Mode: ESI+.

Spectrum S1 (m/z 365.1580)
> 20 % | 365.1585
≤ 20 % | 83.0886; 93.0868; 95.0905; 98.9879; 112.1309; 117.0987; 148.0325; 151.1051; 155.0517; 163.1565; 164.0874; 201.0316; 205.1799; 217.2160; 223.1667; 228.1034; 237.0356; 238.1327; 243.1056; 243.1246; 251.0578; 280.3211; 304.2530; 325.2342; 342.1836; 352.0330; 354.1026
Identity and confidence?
Ion formula probably C19H25O7+. This spectrum alone may not be enough to confirm it. tR 7.2 min.

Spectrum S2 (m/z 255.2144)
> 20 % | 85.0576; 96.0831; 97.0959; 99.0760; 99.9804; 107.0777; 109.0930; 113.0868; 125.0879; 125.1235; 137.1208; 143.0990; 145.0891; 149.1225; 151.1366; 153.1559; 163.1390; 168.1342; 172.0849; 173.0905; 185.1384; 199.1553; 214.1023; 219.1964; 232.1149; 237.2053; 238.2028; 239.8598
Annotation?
Mass differences fit H2O to 237.2053. tR 5.9 min.

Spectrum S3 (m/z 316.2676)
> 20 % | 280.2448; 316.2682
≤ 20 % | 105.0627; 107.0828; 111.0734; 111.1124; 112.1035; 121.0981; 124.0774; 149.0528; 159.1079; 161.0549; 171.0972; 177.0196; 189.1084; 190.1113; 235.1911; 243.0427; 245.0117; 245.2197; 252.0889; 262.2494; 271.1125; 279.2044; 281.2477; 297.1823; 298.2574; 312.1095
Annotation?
Mass differences fit H2O to 298.2574, 2 H2O to 280.2448. By mass alone: 124.0774 C7H10NO+. tR 5.1 min.

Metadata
Listed for the study as a whole: Homo sapiens, environmental samples
Acquired on: maXis
Preparation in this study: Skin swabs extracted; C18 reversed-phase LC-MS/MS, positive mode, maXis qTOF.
Sample metadata: material: DEET insect repellent; method: C18 reversed-phase, positive mode, maXis
Dataset: Skin of the Hadza - C18-LC-MS/MS Positive Polarity
Repository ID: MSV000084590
